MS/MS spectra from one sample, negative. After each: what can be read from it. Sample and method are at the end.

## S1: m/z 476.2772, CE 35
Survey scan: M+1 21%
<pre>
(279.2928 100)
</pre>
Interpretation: Likely formula C23H44NO7P ([M-H]-, ion C23H43NO7P-). Class: Glycerophospholipids. A better scan would help confirm this. Eluted at 4706 s.

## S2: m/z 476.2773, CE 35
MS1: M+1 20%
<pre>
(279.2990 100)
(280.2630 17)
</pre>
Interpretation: Ion formula C23H43NO7P-; adduct and structure open. A better scan would help confirm this. Eluted at 4711 s.

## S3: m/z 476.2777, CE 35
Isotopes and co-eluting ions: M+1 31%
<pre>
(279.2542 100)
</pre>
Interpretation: Ion formula C23H43NO7P-; adduct and structure open. A better scan would help confirm this. Eluted at 4691 s.

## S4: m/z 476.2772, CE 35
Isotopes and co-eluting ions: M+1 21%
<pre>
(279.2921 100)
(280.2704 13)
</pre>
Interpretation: Likely formula C23H44NO7P ([M-H]-, ion C23H43NO7P-). Class: Glycerophospholipids. A better scan would help confirm this. Eluted at 4707 s.

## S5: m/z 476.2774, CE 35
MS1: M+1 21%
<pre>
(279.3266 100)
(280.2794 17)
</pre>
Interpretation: Ion formula C23H43NO7P-; adduct and structure open. A better scan would help confirm this. Eluted at 4697 s.

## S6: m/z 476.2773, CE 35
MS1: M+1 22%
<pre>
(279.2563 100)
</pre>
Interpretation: Likely formula C23H44NO7P ([M-H]-, ion C23H43NO7P-). Class: Glycerophospholipids. A better scan would help confirm this. Eluted at 4698 s.

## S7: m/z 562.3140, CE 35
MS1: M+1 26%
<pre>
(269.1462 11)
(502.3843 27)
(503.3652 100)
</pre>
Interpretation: Best ion formula, uncertain: C27H49NO9P-. A better scan would help confirm this. Some main peaks are unassigned, so the spectrum may be mixed. Eluted at 4688 s.

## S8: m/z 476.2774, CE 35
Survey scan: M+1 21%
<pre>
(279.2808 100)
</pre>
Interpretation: Ion formula C23H43NO7P-; adduct and structure open. A better scan would help confirm this. Eluted at 4696 s.

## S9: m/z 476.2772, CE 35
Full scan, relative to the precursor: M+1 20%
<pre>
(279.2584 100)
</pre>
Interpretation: Ion formula C23H43NO7P-; adduct and structure open. A better scan would help confirm this. Eluted at 4709 s.

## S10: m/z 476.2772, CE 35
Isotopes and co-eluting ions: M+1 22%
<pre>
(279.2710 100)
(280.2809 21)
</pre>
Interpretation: Ion formula C23H43NO7P-; adduct and structure open. A better scan would help confirm this. Eluted at 4704 s.

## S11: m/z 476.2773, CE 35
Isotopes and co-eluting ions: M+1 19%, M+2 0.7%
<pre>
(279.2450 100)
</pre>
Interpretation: Best ion formula, uncertain: C26H34N7O2-. Eluted at 4715 s.

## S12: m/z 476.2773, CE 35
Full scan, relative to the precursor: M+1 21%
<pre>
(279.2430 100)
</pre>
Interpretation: Ion formula C23H43NO7P-; adduct and structure open. A better scan would help confirm this. Eluted at 4713 s.

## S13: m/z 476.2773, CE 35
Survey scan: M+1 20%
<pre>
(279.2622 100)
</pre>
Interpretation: Ion formula C23H43NO7P-; adduct and structure open. A better scan would help confirm this. Eluted at 4711 s.

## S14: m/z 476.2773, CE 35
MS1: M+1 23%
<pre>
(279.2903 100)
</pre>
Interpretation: Ion formula C23H43NO7P-; adduct and structure open. A better scan would help confirm this. Eluted at 4702 s.

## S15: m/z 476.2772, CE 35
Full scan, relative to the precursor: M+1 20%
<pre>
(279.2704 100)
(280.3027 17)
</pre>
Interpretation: Likely formula C23H44NO7P ([M-H]-, ion C23H43NO7P-). Class: Glycerophospholipids. A better scan would help confirm this. Eluted at 4709 s.
Peak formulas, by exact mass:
279.2704 C19H35O- loss of C4H8NO6P

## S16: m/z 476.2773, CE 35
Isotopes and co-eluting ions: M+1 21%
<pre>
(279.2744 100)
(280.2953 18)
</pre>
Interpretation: Ion formula C23H43NO7P-; adduct and structure open. A better scan would help confirm this. Eluted at 4713 s.

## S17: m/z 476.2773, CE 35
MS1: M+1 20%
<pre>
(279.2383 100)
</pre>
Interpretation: Ion formula C23H43NO7P-; adduct and structure open. A better scan would help confirm this. Eluted at 4718 s.

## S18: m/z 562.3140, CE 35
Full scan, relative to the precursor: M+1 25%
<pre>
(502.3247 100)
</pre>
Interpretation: Best ion formula, uncertain: C27H49NO9P-. A better scan would help confirm this. Some main peaks are unassigned, so the spectrum may be mixed. Eluted at 4691 s.

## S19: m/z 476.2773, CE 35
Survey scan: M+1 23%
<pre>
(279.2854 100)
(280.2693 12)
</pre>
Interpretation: Ion formula C23H43NO7P-; adduct and structure open. A better scan would help confirm this. Some main peaks are unassigned, so the spectrum may be mixed. Eluted at 4703 s.

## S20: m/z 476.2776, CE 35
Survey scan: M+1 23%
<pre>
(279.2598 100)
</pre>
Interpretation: Ion formula C23H43NO7P-; adduct and structure open. A better scan would help confirm this. Some main peaks are unassigned, so the spectrum may be mixed. Eluted at 4694 s.

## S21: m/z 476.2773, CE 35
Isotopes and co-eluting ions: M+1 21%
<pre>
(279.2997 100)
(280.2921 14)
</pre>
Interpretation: Ion formula C23H43NO7P-; adduct and structure open. A better scan would help confirm this. Eluted at 4700 s.

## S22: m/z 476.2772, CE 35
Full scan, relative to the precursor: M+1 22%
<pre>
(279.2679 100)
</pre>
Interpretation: Ion formula C23H43NO7P-; adduct and structure open. A better scan would help confirm this. Eluted at 4704 s.

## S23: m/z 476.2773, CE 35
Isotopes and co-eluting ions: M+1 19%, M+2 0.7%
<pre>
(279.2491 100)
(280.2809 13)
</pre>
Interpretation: Ion formula C23H43NO7P-; adduct and structure open. A better scan would help confirm this. Eluted at 4716 s.

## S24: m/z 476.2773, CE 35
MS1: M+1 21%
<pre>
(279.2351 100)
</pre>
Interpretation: Ion formula C23H43NO7P-; adduct and structure open. A better scan would help confirm this. Eluted at 4700 s.

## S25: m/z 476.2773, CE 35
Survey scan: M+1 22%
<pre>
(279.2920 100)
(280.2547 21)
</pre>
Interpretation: Likely formula C23H44NO7P ([M-H]-, ion C23H43NO7P-). Class: Glycerophospholipids. A better scan would help confirm this. Eluted at 4699 s.

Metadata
Listed for the study as a whole: Petroselinum crispum, blank sample
MS platform: LTQ-FT (Thermo Fisher Scientific)
Sample: tissue: shoot; treatment: cultivation shelf grown; cultivar: Paramount; organism: Petroselinum crispum
Title: LC-MS analysis of parsley
